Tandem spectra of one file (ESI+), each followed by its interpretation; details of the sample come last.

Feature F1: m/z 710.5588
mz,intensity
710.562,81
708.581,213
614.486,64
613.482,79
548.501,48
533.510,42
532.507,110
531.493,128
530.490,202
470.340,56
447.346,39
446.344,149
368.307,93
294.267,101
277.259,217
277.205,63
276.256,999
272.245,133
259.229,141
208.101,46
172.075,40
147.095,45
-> Ion formula probably C41H76NO8+. This scan alone may not settle the call. Some main peaks are unassigned, so the spectrum may be mixed. Observed at 7.1 min.

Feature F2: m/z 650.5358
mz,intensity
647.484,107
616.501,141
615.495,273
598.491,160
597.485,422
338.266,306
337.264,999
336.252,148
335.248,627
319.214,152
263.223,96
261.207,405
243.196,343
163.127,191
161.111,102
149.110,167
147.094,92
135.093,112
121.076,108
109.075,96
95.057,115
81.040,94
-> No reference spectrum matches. No formula scored well. Low-mass fragments fit 121.076 C7H9N2+. Observed at 7.2 min.

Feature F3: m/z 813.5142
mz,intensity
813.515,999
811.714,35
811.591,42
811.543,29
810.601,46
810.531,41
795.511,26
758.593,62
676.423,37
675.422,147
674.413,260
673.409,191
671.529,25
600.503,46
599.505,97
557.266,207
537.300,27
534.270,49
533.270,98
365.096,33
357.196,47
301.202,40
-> Ion formula probably C45H74NaO11+. This scan alone may not settle the call. Observed at 7.7 min.

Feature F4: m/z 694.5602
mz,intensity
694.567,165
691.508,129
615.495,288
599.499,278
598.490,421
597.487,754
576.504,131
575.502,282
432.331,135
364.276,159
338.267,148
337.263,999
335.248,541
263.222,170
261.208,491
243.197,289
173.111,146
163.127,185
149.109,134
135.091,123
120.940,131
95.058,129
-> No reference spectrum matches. No formula scored well. Low-mass fragments fit 135.091 C8H11N2+. Observed at 7.3 min.

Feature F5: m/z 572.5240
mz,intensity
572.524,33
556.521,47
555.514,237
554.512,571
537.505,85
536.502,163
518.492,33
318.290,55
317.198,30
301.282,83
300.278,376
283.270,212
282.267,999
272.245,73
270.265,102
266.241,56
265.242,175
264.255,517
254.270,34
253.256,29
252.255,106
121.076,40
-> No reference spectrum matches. No formula scored well. Mass differences fit H2O to 554.512, 2 H2O to 536.502. Observed at 7.5 min.

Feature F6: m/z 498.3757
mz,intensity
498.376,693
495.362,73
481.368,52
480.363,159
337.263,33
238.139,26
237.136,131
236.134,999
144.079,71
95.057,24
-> Ion formula probably C35H48NO+. Possibly formed in the source. Some main peaks are unassigned, so the spectrum may be mixed. Observed at 7.0 min.

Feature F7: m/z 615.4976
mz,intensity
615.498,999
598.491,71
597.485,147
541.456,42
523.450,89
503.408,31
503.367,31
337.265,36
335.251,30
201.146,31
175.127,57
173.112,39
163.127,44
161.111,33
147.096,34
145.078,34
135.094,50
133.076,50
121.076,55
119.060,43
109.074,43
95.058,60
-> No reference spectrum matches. No formula scored well. Mass differences fit H2O to 597.485. Low-mass fragments fit 133.076 C8H9N2+, 121.076 C7H9N2+, 119.060 C7H7N2+. Observed at 7.2 min.

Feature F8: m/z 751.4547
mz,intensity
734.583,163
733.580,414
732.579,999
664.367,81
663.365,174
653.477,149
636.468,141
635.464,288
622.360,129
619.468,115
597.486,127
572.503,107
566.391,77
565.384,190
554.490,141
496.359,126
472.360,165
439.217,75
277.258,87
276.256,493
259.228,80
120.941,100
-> Ion formula probably C39H69NaO10P+. This ion alone may not settle the call. Observed at 6.9 min.

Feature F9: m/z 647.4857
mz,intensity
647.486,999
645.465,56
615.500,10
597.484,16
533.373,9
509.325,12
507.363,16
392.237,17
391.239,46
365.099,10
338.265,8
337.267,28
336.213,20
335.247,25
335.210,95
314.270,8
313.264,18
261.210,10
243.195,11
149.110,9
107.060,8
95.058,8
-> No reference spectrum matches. No formula scored well. Low-mass fragments fit 107.060 C6H7N2+. Observed at 7.2 min.

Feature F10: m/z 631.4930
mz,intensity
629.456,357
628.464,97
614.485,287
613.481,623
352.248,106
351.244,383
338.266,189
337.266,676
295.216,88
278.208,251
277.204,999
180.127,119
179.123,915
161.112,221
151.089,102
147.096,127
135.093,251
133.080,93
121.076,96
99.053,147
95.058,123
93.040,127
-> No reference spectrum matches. No formula scored well. Mass differences fit H2O to 613.481. Low-mass fragments fit 121.076 C7H9N2+. Observed at 7.3 min.

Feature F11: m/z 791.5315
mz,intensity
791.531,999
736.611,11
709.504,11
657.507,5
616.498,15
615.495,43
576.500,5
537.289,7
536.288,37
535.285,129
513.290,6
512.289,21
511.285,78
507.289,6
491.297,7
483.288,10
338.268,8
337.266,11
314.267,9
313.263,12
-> Ion formula probably C45H75O11+. This ion alone may not settle the call. Observed at 7.7 min.

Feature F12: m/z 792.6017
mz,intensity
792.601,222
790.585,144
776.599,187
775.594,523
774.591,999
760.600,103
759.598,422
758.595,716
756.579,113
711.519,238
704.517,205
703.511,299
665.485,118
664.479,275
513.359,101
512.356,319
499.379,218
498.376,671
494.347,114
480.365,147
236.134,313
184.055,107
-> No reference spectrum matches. No formula scored well. Mass differences fit H2O to 774.591, 2 H2O to 756.579. Observed at 7.0 min.

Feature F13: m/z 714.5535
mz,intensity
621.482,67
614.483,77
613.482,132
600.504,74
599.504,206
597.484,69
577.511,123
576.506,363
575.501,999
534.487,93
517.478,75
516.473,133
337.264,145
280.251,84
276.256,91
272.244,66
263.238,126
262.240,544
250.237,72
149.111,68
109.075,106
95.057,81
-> Ion formula probably C40H76NO9+. Confidence 0.53. Observed at 6.9 min.
Peaks:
- 263.238: C18H31O+
- 517.478: C38H61+
- 534.487: C34H64NO3+
- 575.501: C37H67O4+
- 599.504: C39H67O4+
- 613.482: C39H65O5+

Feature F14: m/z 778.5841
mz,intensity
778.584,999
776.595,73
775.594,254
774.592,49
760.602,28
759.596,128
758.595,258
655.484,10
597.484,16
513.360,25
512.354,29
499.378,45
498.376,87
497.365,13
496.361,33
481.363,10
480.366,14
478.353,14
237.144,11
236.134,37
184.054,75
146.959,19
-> Ion formula probably C43H81NNaO9+. This ion alone may not settle the call. Observed at 7.6 min.

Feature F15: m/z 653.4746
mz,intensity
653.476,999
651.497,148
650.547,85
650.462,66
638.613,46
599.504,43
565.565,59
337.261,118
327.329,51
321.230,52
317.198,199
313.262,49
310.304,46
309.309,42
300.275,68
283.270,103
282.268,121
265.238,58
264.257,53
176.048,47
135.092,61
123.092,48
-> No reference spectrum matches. No formula scored well. Low-mass fragments fit 123.092 C7H11N2+. Observed at 7.4 min.

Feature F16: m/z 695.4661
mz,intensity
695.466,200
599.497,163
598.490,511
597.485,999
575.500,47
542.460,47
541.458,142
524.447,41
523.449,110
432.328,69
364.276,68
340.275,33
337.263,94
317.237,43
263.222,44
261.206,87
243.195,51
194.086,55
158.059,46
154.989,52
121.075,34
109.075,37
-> Ion formula probably C39H68O8P+. Confidence 0.60. Observed at 7.0 min.
Peaks:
- 154.989: C6H4O3P+
- 243.195: C14H27O3+
- 261.206: C14H29O4+
- 263.222: C14H31O4+
- 575.500: C37H67O4+
- 597.485: C39H65O4+ (loss of H3PO4)
- 695.466: C39H68O8P+ (precursor)

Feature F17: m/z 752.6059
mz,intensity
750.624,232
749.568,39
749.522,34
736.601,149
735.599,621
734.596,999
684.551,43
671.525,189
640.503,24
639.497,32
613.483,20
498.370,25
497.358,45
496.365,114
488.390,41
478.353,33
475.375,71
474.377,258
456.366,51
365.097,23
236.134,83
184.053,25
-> Ion formula probably C44H82NO8+. The call may need more than this one scan. Confidence 0.53. Observed at 8.2 min.
Peaks:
- 474.377: C26H52NO6+
- 496.365: C28H50NO6+
- 671.525: C42H71O6+ (loss of C2H11NO2)
- 734.596: C44H80NO7+ (loss of H2O)
- 735.599: C44H81NO7+•

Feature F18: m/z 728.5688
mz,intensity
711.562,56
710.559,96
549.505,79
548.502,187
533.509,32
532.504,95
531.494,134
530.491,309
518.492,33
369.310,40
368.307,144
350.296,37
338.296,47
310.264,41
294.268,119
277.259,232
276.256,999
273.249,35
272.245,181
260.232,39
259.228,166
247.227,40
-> Ion formula probably C41H78NO9+. This scan alone may not settle the call. Observed at 7.1 min.

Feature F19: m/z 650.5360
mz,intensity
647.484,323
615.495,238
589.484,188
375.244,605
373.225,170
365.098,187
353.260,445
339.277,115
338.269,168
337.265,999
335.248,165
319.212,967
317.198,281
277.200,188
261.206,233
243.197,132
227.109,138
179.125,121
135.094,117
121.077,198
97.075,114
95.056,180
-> Ion formula probably C39H72NO6+. The call may need more than this one scan. Observed at 7.6 min.

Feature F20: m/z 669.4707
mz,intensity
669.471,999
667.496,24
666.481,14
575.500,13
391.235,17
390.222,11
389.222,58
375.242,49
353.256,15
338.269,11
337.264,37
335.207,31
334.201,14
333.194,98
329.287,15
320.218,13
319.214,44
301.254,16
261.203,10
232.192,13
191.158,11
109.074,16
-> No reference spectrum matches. No formula scored well. Observed at 7.0 min.

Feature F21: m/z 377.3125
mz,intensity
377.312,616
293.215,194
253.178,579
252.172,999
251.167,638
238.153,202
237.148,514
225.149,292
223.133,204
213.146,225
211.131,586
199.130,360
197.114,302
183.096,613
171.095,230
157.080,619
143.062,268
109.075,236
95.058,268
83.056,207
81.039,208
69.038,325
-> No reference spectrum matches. No formula scored well. Observed at 7.3 min.

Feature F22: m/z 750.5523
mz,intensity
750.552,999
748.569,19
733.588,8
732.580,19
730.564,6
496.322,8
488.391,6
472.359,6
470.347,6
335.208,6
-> Ion formula probably C43H76NO9+. This scan alone may not settle the call. Observed at 7.1 min.

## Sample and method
Sample origin: Cortinarius collinitus
Mass spectrometer: impact HD
Setting: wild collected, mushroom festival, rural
Material: mushroom fruiting body tissue
Extract: methanol
Data set: Mount Pisgah Mushrooms 2019 Samples
Tags: Mushrooms, Mount Pisgah
